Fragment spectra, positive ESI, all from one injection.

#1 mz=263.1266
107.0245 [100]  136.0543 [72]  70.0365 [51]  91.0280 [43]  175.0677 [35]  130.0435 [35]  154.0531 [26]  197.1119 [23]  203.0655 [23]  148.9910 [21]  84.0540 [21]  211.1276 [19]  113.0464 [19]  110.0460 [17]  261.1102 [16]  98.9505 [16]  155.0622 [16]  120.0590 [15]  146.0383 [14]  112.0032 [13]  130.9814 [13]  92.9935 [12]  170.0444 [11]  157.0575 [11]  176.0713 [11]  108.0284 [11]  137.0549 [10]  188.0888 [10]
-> Not annotated. Observed at 76 s.

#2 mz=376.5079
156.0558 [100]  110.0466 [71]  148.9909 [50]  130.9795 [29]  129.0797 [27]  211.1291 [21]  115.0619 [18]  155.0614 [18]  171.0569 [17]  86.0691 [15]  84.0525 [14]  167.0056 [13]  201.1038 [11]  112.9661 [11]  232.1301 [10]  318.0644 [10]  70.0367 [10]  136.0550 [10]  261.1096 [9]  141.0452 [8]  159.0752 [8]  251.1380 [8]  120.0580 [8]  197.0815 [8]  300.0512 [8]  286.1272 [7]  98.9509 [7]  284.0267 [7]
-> Likely inorganic or metal-containing ion. This scan alone may not settle the call. (p = 0.78). Observed at 40 s.

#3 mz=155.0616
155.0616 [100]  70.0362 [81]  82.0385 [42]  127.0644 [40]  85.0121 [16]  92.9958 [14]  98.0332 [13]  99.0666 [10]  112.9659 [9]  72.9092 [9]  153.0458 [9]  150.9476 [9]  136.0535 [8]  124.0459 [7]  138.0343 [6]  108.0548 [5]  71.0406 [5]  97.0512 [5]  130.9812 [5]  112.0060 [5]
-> No annotation. Observed at 24 s.

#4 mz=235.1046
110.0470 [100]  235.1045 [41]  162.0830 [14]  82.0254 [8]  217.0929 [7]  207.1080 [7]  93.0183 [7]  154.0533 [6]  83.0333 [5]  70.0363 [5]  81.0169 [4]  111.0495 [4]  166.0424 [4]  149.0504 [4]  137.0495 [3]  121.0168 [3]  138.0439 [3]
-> Tentative formulas, best first: C7H15N4O5+, score 0.38. Observed at 17 s.

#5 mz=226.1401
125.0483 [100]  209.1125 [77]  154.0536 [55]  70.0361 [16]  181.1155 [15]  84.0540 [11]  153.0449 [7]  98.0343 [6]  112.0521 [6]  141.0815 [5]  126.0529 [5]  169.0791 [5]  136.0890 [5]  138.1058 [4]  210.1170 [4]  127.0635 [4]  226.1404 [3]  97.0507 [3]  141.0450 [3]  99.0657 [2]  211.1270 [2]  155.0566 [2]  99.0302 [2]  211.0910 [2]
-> Precursor loses NH3 to 209.1125. Observed at 18 s.

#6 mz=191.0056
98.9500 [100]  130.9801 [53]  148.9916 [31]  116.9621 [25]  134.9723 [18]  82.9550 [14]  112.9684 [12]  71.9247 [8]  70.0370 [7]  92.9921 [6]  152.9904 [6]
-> Likely inorganic or metal-containing ion. (p = 0.80). Observed at 9 s.

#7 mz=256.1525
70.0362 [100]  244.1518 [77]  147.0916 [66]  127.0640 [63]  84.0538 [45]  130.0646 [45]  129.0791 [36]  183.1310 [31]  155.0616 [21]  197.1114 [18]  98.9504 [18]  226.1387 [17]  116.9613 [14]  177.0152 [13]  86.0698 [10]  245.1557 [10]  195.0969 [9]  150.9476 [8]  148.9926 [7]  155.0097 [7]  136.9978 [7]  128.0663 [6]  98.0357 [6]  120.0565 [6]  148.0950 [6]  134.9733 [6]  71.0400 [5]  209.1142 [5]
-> By mass alone: 147.0916 C9H11N2+. Observed at 67 s.

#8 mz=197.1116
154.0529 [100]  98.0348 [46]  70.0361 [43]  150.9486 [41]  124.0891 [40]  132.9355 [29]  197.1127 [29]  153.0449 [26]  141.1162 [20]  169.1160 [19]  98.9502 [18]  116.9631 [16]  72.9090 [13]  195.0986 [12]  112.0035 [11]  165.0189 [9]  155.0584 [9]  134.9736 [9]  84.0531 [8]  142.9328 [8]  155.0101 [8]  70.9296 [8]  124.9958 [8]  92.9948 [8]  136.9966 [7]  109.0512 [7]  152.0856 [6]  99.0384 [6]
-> Precursor loses CO to 169.1160. Observed at 61 s.

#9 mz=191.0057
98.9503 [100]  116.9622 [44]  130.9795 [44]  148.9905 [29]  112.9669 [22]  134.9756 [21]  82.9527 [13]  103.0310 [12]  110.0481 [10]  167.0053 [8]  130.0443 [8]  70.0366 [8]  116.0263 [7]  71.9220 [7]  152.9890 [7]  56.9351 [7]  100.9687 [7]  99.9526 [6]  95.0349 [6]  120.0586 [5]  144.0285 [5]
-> Likely inorganic or metal-containing ion. (p = 0.80). Observed at 70 s.

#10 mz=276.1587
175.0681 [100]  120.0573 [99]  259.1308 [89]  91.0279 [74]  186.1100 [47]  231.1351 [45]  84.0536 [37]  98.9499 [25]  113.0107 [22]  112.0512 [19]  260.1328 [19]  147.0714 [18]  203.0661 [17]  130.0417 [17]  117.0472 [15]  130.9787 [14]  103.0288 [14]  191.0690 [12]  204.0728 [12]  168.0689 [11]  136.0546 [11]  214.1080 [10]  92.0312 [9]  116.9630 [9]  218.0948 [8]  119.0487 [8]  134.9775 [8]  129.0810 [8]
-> Precursor loses NH3 to 259.1308. By mass alone: 119.0487 C8H7O+. Observed at 50 s.

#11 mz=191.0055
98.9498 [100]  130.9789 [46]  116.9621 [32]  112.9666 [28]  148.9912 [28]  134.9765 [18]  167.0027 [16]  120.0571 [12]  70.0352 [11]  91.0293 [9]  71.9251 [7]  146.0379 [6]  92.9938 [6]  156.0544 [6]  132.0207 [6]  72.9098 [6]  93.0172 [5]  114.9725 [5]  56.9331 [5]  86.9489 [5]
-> Likely inorganic or metal-containing ion. (p = 0.80). Observed at 32 s.

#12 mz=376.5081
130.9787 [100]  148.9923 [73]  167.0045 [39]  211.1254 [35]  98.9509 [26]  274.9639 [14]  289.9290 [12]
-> Likely inorganic or metal-containing ion. This scan alone may not settle the call. (p = 0.76). Observed at 8 s.

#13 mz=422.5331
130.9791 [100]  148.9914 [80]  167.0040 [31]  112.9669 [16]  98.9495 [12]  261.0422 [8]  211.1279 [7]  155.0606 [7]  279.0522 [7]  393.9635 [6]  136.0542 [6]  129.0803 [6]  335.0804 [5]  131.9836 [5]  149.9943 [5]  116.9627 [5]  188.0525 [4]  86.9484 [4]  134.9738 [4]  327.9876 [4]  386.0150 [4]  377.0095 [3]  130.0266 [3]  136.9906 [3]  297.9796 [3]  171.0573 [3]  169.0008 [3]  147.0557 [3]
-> Likely inorganic or metal-containing ion. (p = 0.80). Observed at 52 s.

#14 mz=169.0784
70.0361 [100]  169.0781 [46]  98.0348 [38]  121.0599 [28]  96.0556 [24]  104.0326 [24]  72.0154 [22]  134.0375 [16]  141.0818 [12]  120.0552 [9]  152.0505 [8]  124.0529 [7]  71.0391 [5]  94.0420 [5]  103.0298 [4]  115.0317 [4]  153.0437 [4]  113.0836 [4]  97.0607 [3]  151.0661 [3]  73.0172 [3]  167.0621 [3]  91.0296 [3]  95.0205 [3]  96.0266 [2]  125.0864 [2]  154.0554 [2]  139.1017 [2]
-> Unknown. Observed at 33 s.

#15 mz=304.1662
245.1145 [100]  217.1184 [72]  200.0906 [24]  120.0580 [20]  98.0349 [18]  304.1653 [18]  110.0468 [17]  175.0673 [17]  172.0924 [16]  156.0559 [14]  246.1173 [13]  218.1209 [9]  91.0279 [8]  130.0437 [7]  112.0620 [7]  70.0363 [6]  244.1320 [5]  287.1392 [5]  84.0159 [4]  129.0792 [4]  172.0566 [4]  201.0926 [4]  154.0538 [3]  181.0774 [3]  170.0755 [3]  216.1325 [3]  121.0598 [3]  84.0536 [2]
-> Likely magnesium adduct ion: MgC14H29O3Cl+. (p = 0.91). Observed at 64 s.

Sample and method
Study organism: Skin microbe isolates
MS platform: impact HD
Study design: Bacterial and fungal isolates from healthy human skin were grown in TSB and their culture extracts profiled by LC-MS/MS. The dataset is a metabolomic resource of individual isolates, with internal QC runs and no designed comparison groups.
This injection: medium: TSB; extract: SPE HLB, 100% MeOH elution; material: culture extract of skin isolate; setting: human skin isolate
Data set: Human Skin Microbiome Isolates
Tags: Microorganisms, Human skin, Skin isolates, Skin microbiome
